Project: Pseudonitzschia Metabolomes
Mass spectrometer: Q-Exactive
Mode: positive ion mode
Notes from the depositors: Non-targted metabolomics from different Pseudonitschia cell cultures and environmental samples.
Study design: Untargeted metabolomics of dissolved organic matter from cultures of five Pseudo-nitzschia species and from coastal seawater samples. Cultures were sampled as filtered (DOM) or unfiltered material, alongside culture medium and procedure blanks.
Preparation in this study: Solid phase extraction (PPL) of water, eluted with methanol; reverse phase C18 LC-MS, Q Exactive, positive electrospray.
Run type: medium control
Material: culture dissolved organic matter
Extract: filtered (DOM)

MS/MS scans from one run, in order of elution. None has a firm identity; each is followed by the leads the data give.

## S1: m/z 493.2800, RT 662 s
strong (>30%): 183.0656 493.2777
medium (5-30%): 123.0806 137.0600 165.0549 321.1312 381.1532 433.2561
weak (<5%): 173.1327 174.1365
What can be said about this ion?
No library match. No formula scored well. Small ions: 173.1327 C13H17+, 137.0600 C8H9O2+, 123.0806 C8H11O+.

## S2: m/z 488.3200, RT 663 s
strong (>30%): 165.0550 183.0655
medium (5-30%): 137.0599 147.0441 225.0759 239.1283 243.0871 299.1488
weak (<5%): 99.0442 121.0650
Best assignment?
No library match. Ranked ion formulas (unconfirmed): C23H47NNaO8+ 0.44.

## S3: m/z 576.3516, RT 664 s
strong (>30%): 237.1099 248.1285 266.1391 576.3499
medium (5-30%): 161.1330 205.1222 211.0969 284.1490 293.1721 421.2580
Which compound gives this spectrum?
Tentative composition C30H51NNaO8+. This ion alone may not settle the call.
Peak assignments: 576.3499: C30H51NNaO8+ precursor; 293.1721: C15H26NaO4+; 284.1490: C14H22NO5+; 266.1391: C14H20NO4+; 248.1285: C14H18NO3+; 237.1099: C11H18NaO4+; 211.0969: C11H15O4+; 205.1222: C13H17O2+; 161.1330: C12H17+

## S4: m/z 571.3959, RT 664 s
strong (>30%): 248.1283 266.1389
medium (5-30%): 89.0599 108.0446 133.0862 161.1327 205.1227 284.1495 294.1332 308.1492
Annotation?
Tentative composition C30H55N2O8+.
Peak assignments: 308.1492: C16H22NO5+; 294.1332: C15H20NO5+; 284.1495: C14H22NO5+; 266.1389: C14H20NO4+; 248.1283: C14H18NO3+; 205.1227: C13H17O2+; 161.1327: C12H17+; 108.0446: C6H6NO+

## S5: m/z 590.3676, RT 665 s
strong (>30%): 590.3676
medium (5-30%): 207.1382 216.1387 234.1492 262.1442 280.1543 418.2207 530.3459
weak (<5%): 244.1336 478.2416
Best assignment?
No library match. Ranked ion formulas (unconfirmed): C26H57NO11P+ 0.67; C31H53NNaO8+ 0.16. Top candidate: [M+H]+ of C26H56NO11P. Assuming C26H57NO11P+: assigned ions: 530.3459 C24H53NO9P+, 478.2416 C18H41NO11P+, 418.2207 C16H37NO9P+, 280.1543 C15H22NO4+, 262.1442 C15H20NO3+, 244.1336 C15H18NO2+, 234.1492 C14H20NO2+, 216.1387 C14H18NO+, 207.1382 C13H19O2+. Losses from the precursor: C2H4O2 to 530.3459.

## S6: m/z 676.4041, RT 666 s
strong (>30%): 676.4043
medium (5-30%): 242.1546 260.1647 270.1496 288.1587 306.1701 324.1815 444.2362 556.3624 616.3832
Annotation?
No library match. No formula scored well. Losses from the precursor: C2H4O2 to 616.3832.

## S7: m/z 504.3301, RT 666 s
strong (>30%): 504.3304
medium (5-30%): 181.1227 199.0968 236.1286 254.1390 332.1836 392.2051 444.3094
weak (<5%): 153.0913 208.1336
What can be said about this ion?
Tentative composition C27H47NNaO6+.
Peak assignments: 504.3304: C27H47NNaO6+ precursor; 444.3094: C25H43NNaO4+ (loss of C2H4O2); 392.2051: C19H31NNaO6+; 332.1836: C17H27NNaO4+; 254.1390: C13H20NO4+; 236.1286: C13H18NO3+; 208.1336: C12H18NO2+; 199.0968: C10H15O4+; 181.1227: C11H17O2+; 153.0913: C9H13O2+

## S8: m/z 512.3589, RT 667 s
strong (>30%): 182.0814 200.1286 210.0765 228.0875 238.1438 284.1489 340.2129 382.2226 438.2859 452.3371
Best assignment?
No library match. No formula scored well. Losses from the precursor: C2H4O2 to 452.3371.

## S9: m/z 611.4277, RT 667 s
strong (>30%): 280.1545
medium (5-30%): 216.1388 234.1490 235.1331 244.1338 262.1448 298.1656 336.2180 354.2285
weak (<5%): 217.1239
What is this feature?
Tentative composition C33H59N2O8+.
Peak assignments: 354.2285: C19H32NO5+; 336.2180: C19H30NO4+; 298.1656: C15H24NO5+; 280.1545: C15H22NO4+; 262.1448: C15H20NO3+; 244.1338: C15H18NO2+; 235.1331: C14H19O3+; 234.1490: C14H20NO2+; 216.1388: C14H18NO+

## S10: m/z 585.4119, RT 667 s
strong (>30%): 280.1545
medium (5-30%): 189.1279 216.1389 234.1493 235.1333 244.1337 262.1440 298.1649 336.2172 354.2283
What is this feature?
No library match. Ranked ion formulas (unconfirmed): C31H57N2O8+ 0.50. Assuming C31H57N2O8+: fragments: 354.2283 C19H32NO5+, 336.2172 C19H30NO4+, 298.1649 C15H24NO5+, 280.1545 C15H22NO4+, 262.1440 C15H20NO3+, 244.1337 C15H18NO2+, 235.1333 C14H19O3+, 234.1493 C14H20NO2+, 216.1389 C14H18NO+, 189.1279 C13H17O+.

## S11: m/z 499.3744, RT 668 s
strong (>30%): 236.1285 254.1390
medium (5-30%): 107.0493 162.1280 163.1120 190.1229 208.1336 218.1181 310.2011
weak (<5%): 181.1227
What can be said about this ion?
Tentative composition C27H51N2O6+.
Peak assignments: 310.2011: C17H28NO4+; 254.1390: C13H20NO4+; 236.1285: C13H18NO3+; 218.1181: C13H16NO2+; 208.1336: C12H18NO2+; 190.1229: C12H16NO+; 181.1227: C11H17O2+; 163.1120: C11H15O+; 162.1280: C11H16N+; 107.0493: C7H7O+

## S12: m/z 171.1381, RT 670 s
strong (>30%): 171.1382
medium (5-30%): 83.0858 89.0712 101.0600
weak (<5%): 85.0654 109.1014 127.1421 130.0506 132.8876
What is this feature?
Ion C10H19O2+, likely [M+H]+ of C10H18O2; structure open.

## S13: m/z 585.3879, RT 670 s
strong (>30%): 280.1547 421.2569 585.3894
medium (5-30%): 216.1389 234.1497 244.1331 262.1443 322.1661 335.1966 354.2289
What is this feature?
Tentative composition C32H54N2NaO6+. This ion alone may not settle the call.
Peak assignments: 585.3894: C32H54N2NaO6+ precursor; 421.2569: C22H38NaO6+; 354.2289: C19H32NO5+; 335.1966: C18H27N2O4+; 322.1661: C17H24NO5+; 280.1547: C15H22NO4+; 262.1443: C15H20NO3+; 244.1331: C15H18NO2+; 234.1497: C14H20NO2+; 216.1389: C14H18NO+

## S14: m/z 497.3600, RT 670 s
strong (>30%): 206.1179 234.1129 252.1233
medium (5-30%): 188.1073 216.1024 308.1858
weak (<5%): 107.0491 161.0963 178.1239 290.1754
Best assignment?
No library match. Ranked ion formulas (unconfirmed): C27H49N2O6+ 0.25.

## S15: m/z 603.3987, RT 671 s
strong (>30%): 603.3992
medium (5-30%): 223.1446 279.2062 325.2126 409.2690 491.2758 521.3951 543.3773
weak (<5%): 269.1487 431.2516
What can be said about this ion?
Tentative composition C32H56N2NaO7+.
Peak assignments: 603.3992: C32H56N2NaO7+ precursor; 543.3773: C30H52N2NaO5+ (loss of C2H4O2); 521.3951: C30H53N2O5+ (loss of C2H3NaO2); 431.2516: C22H36N2NaO5+; 325.2126: C17H29N2O4+; 279.2062: C16H27N2O2+; 223.1446: C12H19N2O2+

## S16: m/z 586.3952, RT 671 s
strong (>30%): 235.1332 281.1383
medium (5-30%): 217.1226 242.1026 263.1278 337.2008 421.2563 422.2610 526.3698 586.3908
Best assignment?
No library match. Ranked ion formulas (unconfirmed): C31H56NO9+ 0.60. Assuming C31H56NO9+: assigned ions: 337.2008 C19H29O5+, 281.1383 C15H21O5+, 263.1278 C15H19O4+, 242.1026 C11H16NO5+, 235.1332 C14H19O3+, 217.1226 C14H17O2+.

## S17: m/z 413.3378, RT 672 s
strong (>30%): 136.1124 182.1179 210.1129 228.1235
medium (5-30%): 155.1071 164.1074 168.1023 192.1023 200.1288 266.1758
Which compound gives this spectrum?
Tentative composition C23H45N2O4+.
Peak assignments: 228.1235: C11H18NO4+; 210.1129: C11H16NO3+; 200.1288: C10H18NO3+; 192.1023: C11H14NO2+; 182.1179: C10H16NO2+; 168.1023: C9H14NO2+; 164.1074: C10H14NO+; 155.1071: C9H15O2+; 136.1124: C9H14N+

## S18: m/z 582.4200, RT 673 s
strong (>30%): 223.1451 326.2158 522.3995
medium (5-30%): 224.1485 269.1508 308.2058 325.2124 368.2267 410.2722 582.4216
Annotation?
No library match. No formula scored well. Losses from the precursor: C2H4O2 to 522.3995.

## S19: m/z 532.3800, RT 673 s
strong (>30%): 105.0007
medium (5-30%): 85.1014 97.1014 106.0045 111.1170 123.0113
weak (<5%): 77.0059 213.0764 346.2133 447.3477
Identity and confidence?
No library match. No formula scored well. Small ions: 111.1170 C8H15+, 97.1014 C7H13+, 85.1014 C6H13+.

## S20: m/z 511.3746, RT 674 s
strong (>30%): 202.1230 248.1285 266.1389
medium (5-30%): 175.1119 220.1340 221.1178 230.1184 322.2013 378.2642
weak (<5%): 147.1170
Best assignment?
Tentative composition C28H51N2O6+. This ion alone may not settle the call.
Peak assignments: 378.2642: C22H36NO4+; 322.2013: C18H28NO4+; 266.1389: C14H20NO4+; 248.1285: C14H18NO3+; 230.1184: C14H16NO2+; 221.1178: C13H17O3+; 220.1340: C13H18NO2+; 202.1230: C13H16NO+; 175.1119: C12H15O+; 147.1170: C11H15+

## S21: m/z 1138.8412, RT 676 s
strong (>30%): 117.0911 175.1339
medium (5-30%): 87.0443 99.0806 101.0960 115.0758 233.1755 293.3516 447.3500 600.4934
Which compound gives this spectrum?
[M+NH4]+ of C57H116O20; best candidate, uncertain: CC(O)COC(C)COC(C)COC(C)COC(C)COC(C)COC(C)COC(C)COC(C)COC(C)COC(C)COC(C)COC(C)COC(C)COC(C)COC(C)COC(C)COC(C)COC(C)CO.
Peak assignments: 447.3500: C31H45NO+•; 233.1755: C12H25O4+; 175.1339: C9H19O3+; 117.0911: C6H13O2+; 115.0758: C6H11O2+; 101.0960: C6H13O+; 99.0806: C6H11O+; 87.0443: C4H7O2+
Chance of each structure for C57H116O20 [M+NH4]+: CC(O)COC(C)COC(C)COC(C)COC(C)COC(C)COC(C)COC(C)COC(C)COC(C)COC(C)COC(C)COC(C)COC(C)COC(C)COC(C)COC(C)COC(C)COC(C)CO: 0.60; not listed: 0.40

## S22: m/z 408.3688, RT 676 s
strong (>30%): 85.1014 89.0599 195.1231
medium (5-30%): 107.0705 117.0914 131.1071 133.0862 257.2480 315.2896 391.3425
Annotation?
Tentatively 2-[2-[2-(2-tetradecoxyethoxy)ethoxy]ethoxy]ethanol, CCCCCCCCCCCCCCOCCOCCOCCOCCO or a related isomer (C22H46O5, [M+NH4]+). Likely class: Organooxygen compounds.
Peak assignments: 391.3425: C22H47O5+ (loss of NH3); 315.2896: C19H39O3+ (loss of C3H11NO2); 195.1231: C8H19O5+; 131.1071: C7H15O2+; 117.0914: C6H13O2+; 107.0705: C4H11O3+; 85.1014: C6H13+
Chance of each structure for C22H46O5 [M+NH4]+: 2-[2-[2-(2-tetradecoxyethoxy)ethoxy]ethoxy]ethanol, CCCCCCCCCCCCCCOCCOCCOCCOCCO: 0.67; not listed: 0.33

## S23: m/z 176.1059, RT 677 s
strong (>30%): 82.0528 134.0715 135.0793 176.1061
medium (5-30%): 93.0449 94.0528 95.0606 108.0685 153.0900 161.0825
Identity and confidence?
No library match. No formula scored well. Small ions: 161.0825 C8H9N4+, 134.0715 C7H8N3+.

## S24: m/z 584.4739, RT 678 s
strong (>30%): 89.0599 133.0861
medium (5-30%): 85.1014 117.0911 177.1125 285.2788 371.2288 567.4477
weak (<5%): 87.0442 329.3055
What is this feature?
Tentatively CCCCCCCCCCCCCCOCCOCCOCCOCCOCCOCCOCCOCCO or a related isomer (C30H62O9, [M+NH4]+). Likely class: Organooxygen compounds.
Peak assignments: 567.4477: C30H63O9+ (loss of NH3); 371.2288: C16H35O9+; 285.2788: C18H37O2+; 177.1125: C8H17O4+; 133.0861: C6H13O3+; 117.0911: C6H13O2+; 89.0599: C4H9O2+; 87.0442: C4H7O2+; 85.1014: C6H13+
Chance of each structure for C30H62O9 [M+NH4]+: CCCCCCCCCCCCCCOCCOCCOCCOCCOCCOCCOCCOCCO: 0.65; not listed: 0.35

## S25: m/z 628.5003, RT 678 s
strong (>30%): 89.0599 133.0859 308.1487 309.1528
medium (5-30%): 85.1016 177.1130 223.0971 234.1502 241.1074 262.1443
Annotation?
Tentative composition C32H70NO10+.
Peak assignments: 262.1443: C15H20NO3+; 241.1074: C12H17O5+; 234.1502: C14H20NO2+; 223.0971: C12H15O4+; 177.1130: C8H17O4+; 133.0859: C6H13O3+; 89.0599: C4H9O2+; 85.1016: C6H13+
Chance of each structure for C32H66O10 [M+NH4]+: CCCCCCCCCCCCCCOCCOCCOCCOCCOCCOCCOCCOCCOCCO: 0.29; not listed: 0.71

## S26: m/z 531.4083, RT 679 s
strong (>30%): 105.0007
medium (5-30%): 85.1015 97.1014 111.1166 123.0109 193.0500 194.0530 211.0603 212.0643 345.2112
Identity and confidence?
[M+H]+ of C30H58O5S; probably CCCCCCCCCCCCOC(=O)CCSCCC(=O)OCCCCCCC(O)CCCCC or a near isomer. Likely class: Carboxylic acids and derivatives.
Peak assignments: 123.0109: C3H7O3S+; 111.1166: C8H15+; 105.0007: C3H5O2S+; 97.1014: C7H13+; 85.1015: C6H13+
Chance of each structure for C30H58O5S [M+H]+: Didodecyl 3,3'-sulphinylbispropionate, CCCCCCCCCCCCOC(=O)CC[S+]([O-])CCC(=O)OCCCCCCCCCCCC: 0.24; CCCCCCCCCCCCOC(=O)CCSCCC(=O)OCCCCCCCCCCCCO (in silico): 0.09; CCCCCCCCCCCCOC(=O)CCSCCC(=O)OCCCCCCC(O)CCCCC: 0.06; CCCCCCCCCCCCOC(=O)CCSCC(O)C(=O)OCCCCCCCCCCCC: 0.05; CCCCCCCCCCCCOC(=O)CCSCCC(OCCCCCCCCCCCC)=[O+][O-]: 0.04; not listed: 0.52

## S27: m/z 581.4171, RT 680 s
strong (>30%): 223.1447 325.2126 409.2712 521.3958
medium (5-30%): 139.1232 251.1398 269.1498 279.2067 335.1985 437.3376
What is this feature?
Ion C32H57N2O7+, likely [M+H]+ of C32H56N2O7; structure open. This ion alone may not settle the call.
Peak assignments: 521.3958: C30H53N2O5+ (loss of C2H4O2); 437.3376: C25H45N2O4+; 409.2712: C22H37N2O5+; 325.2126: C17H29N2O4+; 279.2067: C16H27N2O2+; 269.1498: C13H21N2O4+; 251.1398: C13H19N2O3+; 223.1447: C12H19N2O2+; 139.1232: C8H15N2+

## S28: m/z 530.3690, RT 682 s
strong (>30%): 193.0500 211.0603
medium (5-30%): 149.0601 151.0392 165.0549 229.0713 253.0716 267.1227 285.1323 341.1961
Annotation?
Tentative composition C28H52NO8+.
Peak assignments: 341.1961: C18H29O6+; 267.1227: C14H19O5+; 253.0716: C12H13O6+; 229.0713: C10H13O6+; 211.0603: C10H11O5+; 193.0500: C10H9O4+; 165.0549: C9H9O3+; 151.0392: C8H7O3+; 149.0601: C9H9O2+

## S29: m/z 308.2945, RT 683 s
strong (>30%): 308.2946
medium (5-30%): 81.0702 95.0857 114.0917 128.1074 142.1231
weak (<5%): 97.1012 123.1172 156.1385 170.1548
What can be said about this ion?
Ion C20H38NO+, likely [M+H]+ of C20H37NO; structure open.
Peak assignments: 308.2946: C20H38NO+ precursor; 170.1548: C10H20NO+; 156.1385: C9H18NO+; 142.1231: C8H16NO+; 128.1074: C7H14NO+; 123.1172: C9H15+; 114.0917: C6H12NO+; 97.1012: C7H13+; 95.0857: C7H11+; 81.0702: C6H9+

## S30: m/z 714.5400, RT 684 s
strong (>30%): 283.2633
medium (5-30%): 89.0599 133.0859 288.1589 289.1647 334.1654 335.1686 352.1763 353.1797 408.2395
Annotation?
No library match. No formula scored well. Small ions: 133.0859 C6H13O3+, 89.0599 C4H9O2+.

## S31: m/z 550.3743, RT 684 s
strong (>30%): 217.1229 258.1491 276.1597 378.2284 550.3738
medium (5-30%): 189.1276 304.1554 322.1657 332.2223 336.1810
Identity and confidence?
Tentative composition C31H52NO7+. A better scan would help confirm this.
Peak assignments: 550.3738: C31H52NO7+ precursor; 378.2284: C21H32NO5+; 336.1810: C18H26NO5+; 332.2223: C20H30NO3+; 322.1657: C17H24NO5+; 304.1554: C17H22NO4+; 276.1597: C16H22NO3+; 258.1491: C16H20NO2+; 217.1229: C14H17O2+; 189.1276: C13H17O+

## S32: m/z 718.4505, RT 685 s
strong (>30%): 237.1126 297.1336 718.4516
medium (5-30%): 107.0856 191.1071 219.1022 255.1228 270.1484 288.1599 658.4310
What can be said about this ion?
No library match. No formula scored well. Losses from the precursor: C2H4O2 to 658.4310. Small ions: 107.0856 C8H11+.

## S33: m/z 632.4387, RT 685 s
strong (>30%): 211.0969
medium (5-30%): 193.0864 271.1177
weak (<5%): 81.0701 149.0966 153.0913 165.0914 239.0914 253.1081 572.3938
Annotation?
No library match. Ranked ion formulas (unconfirmed): C33H62NO10+ 0.24.

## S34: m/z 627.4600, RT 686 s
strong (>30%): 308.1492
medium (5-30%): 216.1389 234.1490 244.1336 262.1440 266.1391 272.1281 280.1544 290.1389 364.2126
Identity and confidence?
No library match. Ranked ion formulas (unconfirmed): C34H63N2O8+ 0.14.
